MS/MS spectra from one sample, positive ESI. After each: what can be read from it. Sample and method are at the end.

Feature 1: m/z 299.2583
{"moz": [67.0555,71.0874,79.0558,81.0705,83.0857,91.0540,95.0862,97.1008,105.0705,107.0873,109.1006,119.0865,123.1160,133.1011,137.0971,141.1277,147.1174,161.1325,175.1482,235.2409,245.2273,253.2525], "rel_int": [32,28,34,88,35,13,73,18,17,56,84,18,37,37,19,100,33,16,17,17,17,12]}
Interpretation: [M+H]+ of C18H34O3; best candidate, uncertain: 10-Oxooctadecanoic acid, CCCCCCCCC(=O)CCCCCCCCC(=O)O. Likely class: Fatty Acyls. Observed at 7.3 min.
Ranked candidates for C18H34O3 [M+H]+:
10-Oxooctadecanoic acid, CCCCCCCCC(=O)CCCCCCCCC(=O)O (0.64)
none of these (0.36)
Peak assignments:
81.0705 = C6H9+
83.0857 = C6H11+
91.0540 = C7H7+
95.0862 = C7H11+
97.1008 = C7H13+
105.0705 = C8H9+
109.1006 = C8H13+
119.0865 = C9H11+
133.1011 = C10H13+
137.0971 = C9H13O+
141.1277 = C9H17O+
147.1174 = C11H15+
161.1325 = C12H17+
245.2273 = C18H29+ (3 H2O lost)
253.2525 = C17H33O+ (CH2O2 lost)

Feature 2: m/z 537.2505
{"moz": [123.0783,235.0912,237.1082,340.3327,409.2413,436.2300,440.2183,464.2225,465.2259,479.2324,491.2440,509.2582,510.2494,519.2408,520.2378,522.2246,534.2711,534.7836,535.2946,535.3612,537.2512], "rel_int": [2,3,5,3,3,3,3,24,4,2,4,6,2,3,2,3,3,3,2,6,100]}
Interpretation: C32H33N4O4+; most likely C32H32N4O4 as [M+H]+. No structure assigned. A better scan would help confirm this. Observed at 7.5 min.
Ranked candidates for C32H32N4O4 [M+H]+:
C=Cc1c(C)c2cc3nc(cc4[nH]c(cc5nc(cc1[nH]2)C(C)=C5CC)c(C)c4C(=O)O)C(CCC(=O)O)=C3C (0.08)
CCC1=C(C)C2=CC3=NC(=CC4=NC(=CC5=NC(=CC1=N2)C(C)=C5)C(C)=C4CCC(=O)O)C(CCC(=O)O)=C3C (0.04)
none of these (0.88)
Peak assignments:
436.2300 = C30H30NO2+
464.2225 = C31H30NO3+ (CH3N3O lost)
479.2324 = C31H31N2O3+ (CH2N2O lost)
491.2440 = C31H31N4O2+ (CH2O2 lost)
509.2582 = C31H33N4O3+ (CO lost)
519.2408 = C32H31N4O3+ (H2O lost)
522.2246 = C31H30N4O4+•
537.2512 = C32H33N4O4+ precursor

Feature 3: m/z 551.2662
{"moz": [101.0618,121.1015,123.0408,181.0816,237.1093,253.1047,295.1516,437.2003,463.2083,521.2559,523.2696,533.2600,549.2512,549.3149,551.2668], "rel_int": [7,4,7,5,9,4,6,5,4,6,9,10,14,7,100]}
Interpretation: Best ion formula, uncertain: C33H35N4O4+. A better scan would help confirm this. Observed at 7.5 min.

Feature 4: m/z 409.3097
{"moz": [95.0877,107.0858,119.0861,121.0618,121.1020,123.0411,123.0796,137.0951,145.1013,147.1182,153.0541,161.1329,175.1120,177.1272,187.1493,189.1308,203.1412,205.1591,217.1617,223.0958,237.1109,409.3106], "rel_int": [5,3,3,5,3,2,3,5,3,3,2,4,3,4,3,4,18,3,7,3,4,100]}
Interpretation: Composition C28H41O2+; not identified further. A better scan would help confirm this. Observed at 7.7 min.

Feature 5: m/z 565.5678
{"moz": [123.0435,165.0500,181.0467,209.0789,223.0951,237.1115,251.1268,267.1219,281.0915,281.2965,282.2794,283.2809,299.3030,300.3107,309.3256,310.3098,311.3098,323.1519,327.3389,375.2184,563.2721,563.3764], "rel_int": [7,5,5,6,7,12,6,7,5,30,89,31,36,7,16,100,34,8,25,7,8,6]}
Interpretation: C36H73N2O2+; most likely C36H72N2O2 as [M+H]+. No structure assigned. A better scan would help confirm this. Observed at 9.0 min.
Ranked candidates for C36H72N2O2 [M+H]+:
N-[2-(hexadecanoylamino)ethyl]octadecanamide, CCCCCCCCCCCCCCCCCC(=O)NCCNC(=O)CCCCCCCCCCCCCCC (0.23)
N-[4-(hexadecanoylamino)butyl]hexadecanamide, CCCCCCCCCCCCCCCC(=O)NCCCCNC(=O)CCCCCCCCCCCCCCC (0.12)
none of these (0.65)
Peak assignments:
123.0435 = C7H7O2+
281.2965 = C18H37N2+
282.2794 = C18H36NO+
309.3256 = C20H41N2+
310.3098 = C20H40NO+
327.3389 = C20H43N2O+

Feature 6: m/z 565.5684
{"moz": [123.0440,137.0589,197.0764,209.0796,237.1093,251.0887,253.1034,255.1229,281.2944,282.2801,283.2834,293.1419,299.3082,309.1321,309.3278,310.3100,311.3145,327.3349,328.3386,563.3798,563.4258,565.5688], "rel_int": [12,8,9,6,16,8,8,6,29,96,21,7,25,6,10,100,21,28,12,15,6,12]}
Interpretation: C36H73N2O2+; most likely C36H72N2O2 as [M+H]+. No structure assigned. A better scan would help confirm this. Observed at 9.0 min.
Ranked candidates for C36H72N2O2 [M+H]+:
N-[2-(hexadecanoylamino)ethyl]octadecanamide, CCCCCCCCCCCCCCCCCC(=O)NCCNC(=O)CCCCCCCCCCCCCCC (0.23)
N-[4-(hexadecanoylamino)butyl]hexadecanamide, CCCCCCCCCCCCCCCC(=O)NCCCCNC(=O)CCCCCCCCCCCCCCC (0.12)
none of these (0.65)
Peak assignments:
123.0440 = C7H7O2+
281.2944 = C18H37N2+
282.2801 = C18H36NO+
309.3278 = C20H41N2+
310.3100 = C20H40NO+
565.5688 = C36H73N2O2+ precursor

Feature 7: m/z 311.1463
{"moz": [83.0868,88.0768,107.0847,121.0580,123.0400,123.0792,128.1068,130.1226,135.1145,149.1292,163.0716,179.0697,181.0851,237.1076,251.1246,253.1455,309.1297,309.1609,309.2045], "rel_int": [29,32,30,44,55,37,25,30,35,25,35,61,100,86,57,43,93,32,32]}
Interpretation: Best ion formula, uncertain: C14H24NaO6+. A better scan would help confirm this. Observed at 9.2 min.

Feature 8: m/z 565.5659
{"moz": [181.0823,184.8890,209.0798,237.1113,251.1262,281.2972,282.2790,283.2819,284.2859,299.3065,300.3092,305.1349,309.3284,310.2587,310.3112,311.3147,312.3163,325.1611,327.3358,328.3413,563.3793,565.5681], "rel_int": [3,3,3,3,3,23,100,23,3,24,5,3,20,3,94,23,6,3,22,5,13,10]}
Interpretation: Likely N-[2-(hexadecanoylamino)ethyl]octadecanamide, CCCCCCCCCCCCCCCCCC(=O)NCCNC(=O)CCCCCCCCCCCCCCC or a close isomer (C36H72N2O2, [M+H]+). Observed at 9.2 min.
Ranked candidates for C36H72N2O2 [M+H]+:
N-[2-(hexadecanoylamino)ethyl]octadecanamide, CCCCCCCCCCCCCCCCCC(=O)NCCNC(=O)CCCCCCCCCCCCCCC (0.72)
none of these (0.28)
Peak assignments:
281.2972 = C18H37N2+
282.2790 = C18H36NO+
299.3065 = C18H39N2O+
309.3284 = C20H41N2+
310.3112 = C20H40NO+
327.3358 = C20H43N2O+
565.5681 = C36H73N2O2+ precursor

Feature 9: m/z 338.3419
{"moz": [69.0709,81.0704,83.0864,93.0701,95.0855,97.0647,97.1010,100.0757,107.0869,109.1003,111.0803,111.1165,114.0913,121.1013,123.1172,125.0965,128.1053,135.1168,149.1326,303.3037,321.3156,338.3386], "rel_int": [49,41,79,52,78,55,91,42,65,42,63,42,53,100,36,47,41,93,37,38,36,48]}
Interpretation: C22H44NO+; most likely C22H43NO as [M+H]+. No structure assigned. Likely class: Fatty Acyls. Observed at 9.6 min.
Peak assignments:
69.0709 = C5H9+
81.0704 = C6H9+
83.0864 = C6H11+
93.0701 = C7H9+
95.0855 = C7H11+
97.0647 = C6H9O+
97.1010 = C7H13+
100.0757 = C5H10NO+
111.0803 = C7H11O+
111.1165 = C8H15+
114.0913 = C6H12NO+
121.1013 = C9H13+
123.1172 = C9H15+
125.0965 = C8H13O+
135.1168 = C10H15+
149.1326 = C11H17+
303.3037 = C22H39+ (H2O + NH3 lost)
321.3156 = C22H41O+ (NH3 lost)
338.3386 = C22H44NO+ precursor

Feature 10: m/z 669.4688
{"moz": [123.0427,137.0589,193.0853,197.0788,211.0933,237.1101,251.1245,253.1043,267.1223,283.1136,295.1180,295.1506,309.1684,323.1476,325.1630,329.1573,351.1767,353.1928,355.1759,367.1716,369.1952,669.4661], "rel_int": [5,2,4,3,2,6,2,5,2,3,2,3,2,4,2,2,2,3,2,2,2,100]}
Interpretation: Candidate ion formulas, none certain: C39H66NaO7+, score 0.20. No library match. Observed at 9.7 min.

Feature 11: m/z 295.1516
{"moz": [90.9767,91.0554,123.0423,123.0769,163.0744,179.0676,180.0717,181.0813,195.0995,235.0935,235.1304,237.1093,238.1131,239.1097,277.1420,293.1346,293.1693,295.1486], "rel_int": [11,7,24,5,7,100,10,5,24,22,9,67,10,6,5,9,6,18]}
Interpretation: Best ion formula, uncertain: C14H24NaO5+. Observed at 9.8 min.
Ranked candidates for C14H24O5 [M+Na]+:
1,2-bis[(4S)-2,2-dimethyl-1,3-dioxolan-4-yl]but-3-en-2-ol, C=CC(O)(CC1COC(C)(C)O1)C1COC(C)(C)O1 (0.16)
none of these (0.84)
Peak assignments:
123.0423 = C5H8NaO2+
179.0676 = C8H12NaO3+
195.0995 = C9H16NaO3+
235.0935 = C11H16NaO4+ (C3H8O lost)
235.1304 = C12H20NaO3+ (C2H4O2 lost)
237.1093 = C11H18NaO4+ (C3H6O lost)
277.1420 = C14H22NaO4+ (H2O lost)

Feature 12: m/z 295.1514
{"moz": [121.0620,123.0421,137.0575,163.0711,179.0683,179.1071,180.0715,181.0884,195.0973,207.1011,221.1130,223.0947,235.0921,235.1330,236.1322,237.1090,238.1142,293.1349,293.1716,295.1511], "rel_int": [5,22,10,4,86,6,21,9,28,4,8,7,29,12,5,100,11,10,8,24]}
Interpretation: Best ion formula, uncertain: C14H24NaO5+. Observed at 10.3 min.
Ranked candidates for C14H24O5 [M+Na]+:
1,2-bis[(4S)-2,2-dimethyl-1,3-dioxolan-4-yl]but-3-en-2-ol, C=CC(O)(CC1COC(C)(C)O1)C1COC(C)(C)O1 (0.16)
none of these (0.84)
Peak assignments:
121.0620 = C6H10NaO+
123.0421 = C5H8NaO2+
137.0575 = C6H10NaO2+
179.0683 = C8H12NaO3+
179.1071 = C11H15O2+
223.0947 = C10H16NaO4+ (C4H8O lost)
235.1330 = C14H19O3+ (H5NaO2 lost)
237.1090 = C11H18NaO4+ (C3H6O lost)
295.1511 = C14H24NaO5+ precursor

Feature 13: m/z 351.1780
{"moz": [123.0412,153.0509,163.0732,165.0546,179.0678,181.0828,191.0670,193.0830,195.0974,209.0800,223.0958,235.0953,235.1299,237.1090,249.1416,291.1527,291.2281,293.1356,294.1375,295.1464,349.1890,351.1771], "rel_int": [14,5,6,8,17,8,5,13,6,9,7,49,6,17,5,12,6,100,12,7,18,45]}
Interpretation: C17H28NaO6+; most likely C17H28O6 as [M+Na]+. No structure assigned. Observed at 10.3 min.
Peak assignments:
123.0412 = C5H8NaO2+
163.0732 = C8H12NaO2+
165.0546 = C9H9O3+
179.0678 = C8H12NaO3+
193.0830 = C9H14NaO3+
235.0953 = C11H16NaO4+
235.1299 = C12H20NaO3+
237.1090 = C11H18NaO4+
293.1356 = C14H22NaO5+ (C3H6O lost)
351.1771 = C17H28NaO6+ precursor

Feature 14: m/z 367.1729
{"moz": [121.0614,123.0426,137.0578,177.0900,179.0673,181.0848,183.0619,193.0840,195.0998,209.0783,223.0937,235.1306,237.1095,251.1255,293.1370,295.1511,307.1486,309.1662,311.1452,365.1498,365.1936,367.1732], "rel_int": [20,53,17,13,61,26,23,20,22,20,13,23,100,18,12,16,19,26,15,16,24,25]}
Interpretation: C17H28NaO7+; most likely C17H28O7 as [M+Na]+. No structure assigned. A better scan would help confirm this. Observed at 10.4 min.
Peak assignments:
123.0426 = C5H8NaO2+
137.0578 = C6H10NaO2+
177.0900 = C9H14NaO2+
179.0673 = C8H12NaO3+
181.0848 = C8H14NaO3+
193.0840 = C9H14NaO3+
195.0998 = C9H16NaO3+
209.0783 = C9H14NaO4+
223.0937 = C10H16NaO4+
235.1306 = C12H20NaO3+
237.1095 = C11H18NaO4+
251.1255 = C12H20NaO4+
293.1370 = C14H22NaO5+ (C3H6O2 lost)
295.1511 = C14H24NaO5+ (C3H4O2 lost)
309.1662 = C15H26NaO5+ (C2H2O2 lost)
367.1732 = C17H28NaO7+ precursor

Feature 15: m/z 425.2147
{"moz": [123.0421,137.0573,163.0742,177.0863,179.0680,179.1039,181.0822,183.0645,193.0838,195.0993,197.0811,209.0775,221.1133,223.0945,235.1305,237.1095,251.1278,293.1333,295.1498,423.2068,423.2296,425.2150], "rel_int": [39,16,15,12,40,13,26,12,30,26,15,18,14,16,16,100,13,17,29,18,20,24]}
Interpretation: C20H34NaO8+; most likely C20H34O8 as [M+Na]+. No structure assigned. Observed at 10.7 min.
Peak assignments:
123.0421 = C5H8NaO2+
137.0573 = C6H10NaO2+
163.0742 = C8H12NaO2+
179.0680 = C8H12NaO3+
179.1039 = C9H16NaO2+
183.0645 = C9H11O4+
193.0838 = C9H14NaO3+
195.0993 = C9H16NaO3+
197.0811 = C10H13O4+
223.0945 = C10H16NaO4+
235.1305 = C12H20NaO3+
237.1095 = C11H18NaO4+
251.1278 = C14H19O4+
425.2150 = C20H34NaO8+ precursor

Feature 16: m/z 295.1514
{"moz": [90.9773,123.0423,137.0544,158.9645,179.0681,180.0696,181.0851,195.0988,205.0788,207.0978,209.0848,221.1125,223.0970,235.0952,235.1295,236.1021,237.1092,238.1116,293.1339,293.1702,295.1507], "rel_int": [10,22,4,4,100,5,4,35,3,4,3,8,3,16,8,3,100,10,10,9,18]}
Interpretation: Best ion formula, uncertain: C14H24NaO5+. Observed at 10.8 min.
Ranked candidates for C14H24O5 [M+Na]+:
1,2-bis[(4S)-2,2-dimethyl-1,3-dioxolan-4-yl]but-3-en-2-ol, C=CC(O)(CC1COC(C)(C)O1)C1COC(C)(C)O1 (0.16)
none of these (0.84)
Peak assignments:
123.0423 = C5H8NaO2+
179.0681 = C8H12NaO3+
195.0988 = C9H16NaO3+
235.0952 = C11H16NaO4+ (C3H8O lost)
237.1092 = C11H18NaO4+ (C3H6O lost)
295.1507 = C14H24NaO5+ precursor

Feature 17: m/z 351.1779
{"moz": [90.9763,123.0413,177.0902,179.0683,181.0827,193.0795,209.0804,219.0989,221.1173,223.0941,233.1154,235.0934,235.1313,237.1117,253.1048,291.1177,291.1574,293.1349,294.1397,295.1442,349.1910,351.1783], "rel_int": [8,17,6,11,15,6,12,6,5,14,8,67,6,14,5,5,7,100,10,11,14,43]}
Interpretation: C17H28NaO6+; most likely C17H28O6 as [M+Na]+. No structure assigned. Observed at 10.8 min.
Peak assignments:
123.0413 = C5H8NaO2+
179.0683 = C8H12NaO3+
209.0804 = C11H13O4+
219.0989 = C11H16NaO3+
221.1173 = C13H17O3+
223.0941 = C10H16NaO4+
233.1154 = C12H18NaO3+
235.0934 = C11H16NaO4+
235.1313 = C12H20NaO3+
237.1117 = C13H17O4+
253.1048 = C11H18NaO5+ (C6H10O lost)
291.1574 = C15H24NaO4+ (C2H4O2 lost)
293.1349 = C14H22NaO5+ (C3H6O lost)
351.1783 = C17H28NaO6+ precursor

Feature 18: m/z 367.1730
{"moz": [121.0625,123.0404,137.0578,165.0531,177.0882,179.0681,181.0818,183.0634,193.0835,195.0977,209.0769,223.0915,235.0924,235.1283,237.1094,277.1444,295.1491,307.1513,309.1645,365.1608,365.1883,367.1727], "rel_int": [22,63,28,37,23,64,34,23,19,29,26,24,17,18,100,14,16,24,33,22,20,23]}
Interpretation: C17H28NaO7+; most likely C17H28O7 as [M+Na]+. No structure assigned. A better scan would help confirm this. Observed at 11.0 min.
Peak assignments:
121.0625 = C6H10NaO+
137.0578 = C6H10NaO2+
165.0531 = C7H10NaO3+
177.0882 = C9H14NaO2+
179.0681 = C8H12NaO3+
183.0634 = C7H12NaO4+
193.0835 = C9H14NaO3+
237.1094 = C11H18NaO4+
277.1444 = C16H21O4+ (CH7NaO3 lost)
307.1513 = C15H24NaO5+ (C2H4O2 lost)
367.1727 = C17H28NaO7+ precursor

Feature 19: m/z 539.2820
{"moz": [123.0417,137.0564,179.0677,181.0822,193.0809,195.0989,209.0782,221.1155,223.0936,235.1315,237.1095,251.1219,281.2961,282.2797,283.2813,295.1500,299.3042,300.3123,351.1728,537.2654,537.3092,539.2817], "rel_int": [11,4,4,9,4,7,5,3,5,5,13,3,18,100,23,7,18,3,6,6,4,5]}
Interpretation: No confident formula. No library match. Observed at 11.2 min.

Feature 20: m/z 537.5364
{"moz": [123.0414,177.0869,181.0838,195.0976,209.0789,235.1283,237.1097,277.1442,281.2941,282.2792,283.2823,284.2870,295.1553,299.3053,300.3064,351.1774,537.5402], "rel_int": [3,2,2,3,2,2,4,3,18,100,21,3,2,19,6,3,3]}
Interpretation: C34H69N2O2+; most likely C34H68N2O2 as [M+H]+. No structure assigned. A better scan would help confirm this. Observed at 11.3 min.
Ranked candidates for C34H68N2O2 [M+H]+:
N-[2-(hexadecanoylamino)ethyl]hexadecanamide, CCCCCCCCCCCCCCCC(=O)NCCNC(=O)CCCCCCCCCCCCCCC (0.44)
none of these (0.56)
Peak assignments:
282.2792 = C18H36NO+
299.3053 = C18H39N2O+
537.5402 = C34H69N2O2+ precursor

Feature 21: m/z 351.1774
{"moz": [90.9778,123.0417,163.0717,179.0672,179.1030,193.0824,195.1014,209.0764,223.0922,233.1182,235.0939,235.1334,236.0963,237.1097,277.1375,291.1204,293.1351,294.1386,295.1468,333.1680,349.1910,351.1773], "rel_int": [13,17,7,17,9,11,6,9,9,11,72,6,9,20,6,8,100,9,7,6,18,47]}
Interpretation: C17H28NaO6+; most likely C17H28O6 as [M+Na]+. No structure assigned. Observed at 11.3 min.
Peak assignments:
123.0417 = C5H8NaO2+
195.1014 = C11H15O3+
233.1182 = C14H17O3+
235.0939 = C11H16NaO4+
235.1334 = C14H19O3+
237.1097 = C11H18NaO4+
291.1204 = C14H20NaO5+ (C3H8O lost)
293.1351 = C14H22NaO5+ (C3H6O lost)
333.1680 = C17H26NaO5+ (H2O lost)
351.1773 = C17H28NaO6+ precursor

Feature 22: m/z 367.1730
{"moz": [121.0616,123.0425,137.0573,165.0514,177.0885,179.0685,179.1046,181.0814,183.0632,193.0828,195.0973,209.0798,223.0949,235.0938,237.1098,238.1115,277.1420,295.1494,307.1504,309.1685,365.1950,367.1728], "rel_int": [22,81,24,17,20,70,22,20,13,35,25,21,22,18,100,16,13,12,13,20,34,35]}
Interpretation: C17H28NaO7+; most likely C17H28O7 as [M+Na]+. No structure assigned. A better scan would help confirm this. Observed at 11.5 min.
Peak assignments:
123.0425 = C5H8NaO2+
137.0573 = C6H10NaO2+
177.0885 = C9H14NaO2+
179.0685 = C8H12NaO3+
179.1046 = C9H16NaO2+
183.0632 = C7H12NaO4+
193.0828 = C9H14NaO3+
209.0798 = C9H14NaO4+
223.0949 = C10H16NaO4+
235.0938 = C11H16NaO4+
237.1098 = C11H18NaO4+
277.1420 = C14H22NaO4+ (C3H6O3 lost)
309.1685 = C15H26NaO5+ (C2H2O2 lost)
367.1728 = C17H28NaO7+ precursor

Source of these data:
Sample origin: Rhinoceros unicornis
Instrument: maXis
Study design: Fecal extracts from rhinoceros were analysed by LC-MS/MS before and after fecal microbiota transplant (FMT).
Material: feces
Extract: methanol
Method: maXis C18 UHPLC positive
Project: SD Zoo - Rhino FMT - Maxis
Accession: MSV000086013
